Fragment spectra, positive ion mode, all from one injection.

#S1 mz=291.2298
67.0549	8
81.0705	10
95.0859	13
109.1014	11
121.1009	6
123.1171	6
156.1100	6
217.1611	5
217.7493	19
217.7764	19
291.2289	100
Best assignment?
Likely formula C17H32O2 ([M+Na]+, ion C17H32NaO2+). This ion alone may not settle the call. RT = 311 s.
Annotated peaks: 67.0549 C5H7+; 81.0705 C6H9+; 95.0859 C7H11+; 109.1014 C8H13+; 121.1009 C9H13+; 123.1171 C9H15+; 291.2289 C17H32NaO2+ (precursor)

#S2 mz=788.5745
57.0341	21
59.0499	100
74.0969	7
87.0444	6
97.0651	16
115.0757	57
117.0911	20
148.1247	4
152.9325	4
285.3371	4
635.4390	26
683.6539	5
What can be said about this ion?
Ion formula probably C39H82NO14+. RT = 299 s.
Annotated peaks: 57.0341 C3H5O+; 59.0499 C3H7O+; 87.0444 C4H7O2+; 97.0651 C6H9O+; 115.0757 C6H11O2+; 117.0911 C6H13O2+

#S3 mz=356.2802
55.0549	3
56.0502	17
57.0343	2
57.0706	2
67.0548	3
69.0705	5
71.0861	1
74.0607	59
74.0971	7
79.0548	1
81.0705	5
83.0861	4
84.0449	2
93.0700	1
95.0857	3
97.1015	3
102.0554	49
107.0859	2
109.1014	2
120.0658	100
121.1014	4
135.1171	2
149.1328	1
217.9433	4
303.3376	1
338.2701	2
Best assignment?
Tentatively the lipid FA 16:1 amide of threonine (C20H37NO4, [M+H]+). RT = 267 s.
Annotated peaks: 56.0502 C3H6N+; 69.0705 C5H9+; 74.0607 C3H8NO+; 74.0971 C4H12N+; 81.0705 C6H9+; 83.0861 C6H11+; 102.0554 C4H8NO2+; 120.0658 C4H10NO3+; 121.1014 C9H13+

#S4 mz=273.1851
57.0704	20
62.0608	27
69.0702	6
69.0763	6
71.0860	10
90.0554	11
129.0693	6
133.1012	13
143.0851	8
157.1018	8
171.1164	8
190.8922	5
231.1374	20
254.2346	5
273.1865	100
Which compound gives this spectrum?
Ion formula probably C18H25O2+. RT = 306 s.
Annotated peaks: 57.0704 C4H9+; 69.0702 C5H9+; 71.0860 C5H11+; 129.0693 C10H9+; 133.1012 C10H13+; 143.0851 C11H11+; 157.1018 C12H13+; 171.1164 C13H15+; 273.1865 C18H25O2+ (precursor)

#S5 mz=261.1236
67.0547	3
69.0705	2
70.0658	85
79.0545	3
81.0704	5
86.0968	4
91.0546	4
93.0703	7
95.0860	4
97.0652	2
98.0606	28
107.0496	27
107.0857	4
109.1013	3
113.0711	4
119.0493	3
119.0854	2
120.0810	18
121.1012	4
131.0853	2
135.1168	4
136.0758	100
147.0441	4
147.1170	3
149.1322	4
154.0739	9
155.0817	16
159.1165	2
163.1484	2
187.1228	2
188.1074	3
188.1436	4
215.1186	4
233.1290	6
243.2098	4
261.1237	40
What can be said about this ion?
[M+H]+ of C14H16N2O3: cyclo(tyrosyl-prolyl), O=C1NC(Cc2ccc(O)cc2)C(=O)N2CCCC12, or an isomer much like it. A better scan would help confirm this. RT = 314 s.
Chance of each structure for C14H16N2O3 [M+H]+: cyclo(tyrosyl-prolyl), O=C1NC(Cc2ccc(O)cc2)C(=O)N2CCCC12: 0.93; none of these: 0.07
Annotated peaks: 70.0658 C4H8N+; 81.0704 C6H9+; 91.0546 C7H7+; 93.0703 C7H9+; 98.0606 C5H8NO+; 107.0496 C7H7O+; 107.0857 C8H11+; 113.0711 C5H9N2O+; 120.0810 C8H10N+; 136.0758 C8H10NO+; 155.0817 C7H11N2O2+; 215.1186 C13H15N2O+ (loss of CH2O2); 233.1290 C13H17N2O2+ (loss of CO); 261.1237 C14H17N2O3+ (precursor)

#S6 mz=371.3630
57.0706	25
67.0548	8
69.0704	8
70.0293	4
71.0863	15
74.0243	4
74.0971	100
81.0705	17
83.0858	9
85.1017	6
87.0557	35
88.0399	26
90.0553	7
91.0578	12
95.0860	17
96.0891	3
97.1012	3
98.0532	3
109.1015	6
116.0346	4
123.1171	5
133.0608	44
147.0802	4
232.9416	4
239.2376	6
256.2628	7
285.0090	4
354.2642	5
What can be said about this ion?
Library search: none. No formula scored well. Fragments with one fitting formula: 109.1015 C8H13+, 95.0860 C7H11+, 90.0553 C3H8NO2+, 88.0399 C3H6NO2+, 87.0557 C3H7N2O+, 85.1017 C6H13+, 83.0858 C6H11+, 81.0705 C6H9+, 74.0971 C4H12N+, 69.0704 C5H9+, 67.0548 C5H7+. RT = 310 s

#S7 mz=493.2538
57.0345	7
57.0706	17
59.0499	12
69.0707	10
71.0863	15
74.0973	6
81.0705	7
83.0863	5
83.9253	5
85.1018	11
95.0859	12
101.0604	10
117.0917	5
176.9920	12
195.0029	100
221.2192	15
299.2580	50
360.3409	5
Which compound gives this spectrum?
Probably LPG 15:0, C21H43O9P, as [M+Na]+. RT = 287 s.
Annotated peaks: 57.0345 C3H5O+; 57.0706 C4H9+; 59.0499 C3H7O+; 69.0707 C5H9+; 71.0863 C5H11+; 81.0705 C6H9+; 83.0863 C6H11+; 85.1018 C6H13+; 95.0859 C7H11+; 101.0604 C5H9O2+; 117.0917 C6H13O2+; 176.9920 C3H7NaO5P+; 195.0029 C3H9NaO6P+; 299.2580 C18H35O3+

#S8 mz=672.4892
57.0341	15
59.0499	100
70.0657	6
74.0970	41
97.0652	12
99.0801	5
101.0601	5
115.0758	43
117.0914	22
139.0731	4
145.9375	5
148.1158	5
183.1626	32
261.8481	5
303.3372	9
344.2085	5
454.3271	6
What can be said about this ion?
Ion formula probably C33H70NO12+. RT = 278 s.
Annotated peaks: 57.0341 C3H5O+; 59.0499 C3H7O+; 97.0652 C6H9O+; 99.0801 C6H11O+; 101.0601 C5H9O2+; 115.0758 C6H11O2+; 117.0914 C6H13O2+; 344.2085 C17H30NO6+

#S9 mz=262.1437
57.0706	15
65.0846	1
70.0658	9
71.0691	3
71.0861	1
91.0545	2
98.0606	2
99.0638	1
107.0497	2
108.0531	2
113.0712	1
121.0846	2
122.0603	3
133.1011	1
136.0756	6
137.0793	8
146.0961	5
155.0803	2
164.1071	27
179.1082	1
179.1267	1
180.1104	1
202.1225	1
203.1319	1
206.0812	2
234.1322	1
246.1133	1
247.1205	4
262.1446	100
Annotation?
Likely formula C15H19NO3 ([M+H]+, ion C15H20NO3+). RT = 308 s.
Annotated peaks: 57.0706 C4H9+; 70.0658 C4H8N+; 91.0545 C7H7+; 98.0606 C5H8NO+; 107.0497 C7H7O+; 122.0603 C7H8NO+; 133.1011 C10H13+; 136.0756 C8H10NO+; 146.0961 C10H12N+; 164.1071 C10H14NO+ (loss of C5H6O2); 202.1225 C13H16NO+ (loss of C2H4O2); 206.0812 C11H12NO3+ (loss of C4H8); 247.1205 C14H17NO3+•; 262.1446 C15H20NO3+ (precursor)

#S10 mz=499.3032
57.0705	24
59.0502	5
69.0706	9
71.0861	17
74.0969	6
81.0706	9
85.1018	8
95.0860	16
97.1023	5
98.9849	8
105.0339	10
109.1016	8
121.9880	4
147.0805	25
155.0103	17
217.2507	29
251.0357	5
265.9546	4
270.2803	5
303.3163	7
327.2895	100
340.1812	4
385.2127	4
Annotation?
Tentatively the lipid LPG 17:0 (C23H47O9P, [M+H]+). RT = 312 s.
Annotated peaks: 57.0705 C4H9+; 59.0502 C3H7O+; 69.0706 C5H9+; 71.0861 C5H11+; 81.0706 C6H9+; 85.1018 C6H13+; 95.0860 C7H11+; 97.1023 C7H13+; 98.9849 H4O4P+; 105.0339 C7H5O+; 109.1016 C8H13+; 147.0805 C10H11O+; 155.0103 C3H8O5P+; 327.2895 C20H39O3+

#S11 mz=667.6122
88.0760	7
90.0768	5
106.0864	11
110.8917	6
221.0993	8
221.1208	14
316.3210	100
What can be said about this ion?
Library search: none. Candidate ion formulas, none certain: C44H79N2O2+ (score 0.28, explains 72%). Fragments with one fitting formula: 106.0864 C4H12NO2+, 88.0760 C4H10NO+. RT = 289 s

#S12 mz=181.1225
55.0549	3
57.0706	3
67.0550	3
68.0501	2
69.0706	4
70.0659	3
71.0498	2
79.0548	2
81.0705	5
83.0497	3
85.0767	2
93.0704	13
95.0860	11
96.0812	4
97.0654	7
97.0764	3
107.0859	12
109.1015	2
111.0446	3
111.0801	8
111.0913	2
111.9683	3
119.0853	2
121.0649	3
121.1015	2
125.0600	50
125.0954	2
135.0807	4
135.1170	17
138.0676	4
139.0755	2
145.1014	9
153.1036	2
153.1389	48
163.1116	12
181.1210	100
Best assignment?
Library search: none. No formula scored well. Neutral losses: H2O to 163.1116, 2 H2O to 145.1014, CH2O2 to 135.1170, C4H8 to 125.0600. Fragments with one fitting formula: 163.1116 C11H15O+, 135.1170 C10H15+, 135.0807 C9H11O+, 125.0600 C7H9O2+, 121.0649 C8H9O+, 111.0446 C6H7O2+, 107.0859 C8H11+, 97.0654 C6H9O+, 95.0860 C7H11+, 93.0704 C7H9+, 83.0497 C5H7O+, 81.0705 C6H9+. RT = 290 s

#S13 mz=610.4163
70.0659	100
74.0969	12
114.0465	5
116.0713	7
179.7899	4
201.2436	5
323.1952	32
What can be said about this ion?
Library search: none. No formula scored well. Fragments with one fitting formula: 116.0713 C5H10NO2+, 74.0969 C4H12N+. RT = 241 s

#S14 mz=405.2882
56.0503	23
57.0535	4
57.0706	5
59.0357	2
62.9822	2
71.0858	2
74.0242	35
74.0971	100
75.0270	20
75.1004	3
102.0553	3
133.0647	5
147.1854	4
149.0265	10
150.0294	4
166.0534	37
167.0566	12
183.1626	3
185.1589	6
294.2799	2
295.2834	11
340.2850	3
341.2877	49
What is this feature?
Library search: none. No formula scored well. Fragments with one fitting formula: 74.0971 C4H12N+, 74.0242 C2H4NO2+. RT = 310 s

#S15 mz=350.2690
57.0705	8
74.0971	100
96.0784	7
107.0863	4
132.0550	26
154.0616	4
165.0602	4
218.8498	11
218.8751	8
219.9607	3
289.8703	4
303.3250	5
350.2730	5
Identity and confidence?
Ion formula probably C21H36NO3+. This ion alone may not settle the call. RT = 305 s.
Annotated peaks: 57.0705 C4H9+; 74.0971 C4H12N+; 107.0863 C8H11+; 350.2730 C21H36NO3+ (precursor)

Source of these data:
Species: Bacillus subtilis
Treatment: asulam
Study: ChemProp2-Xenobiotic Metabolism
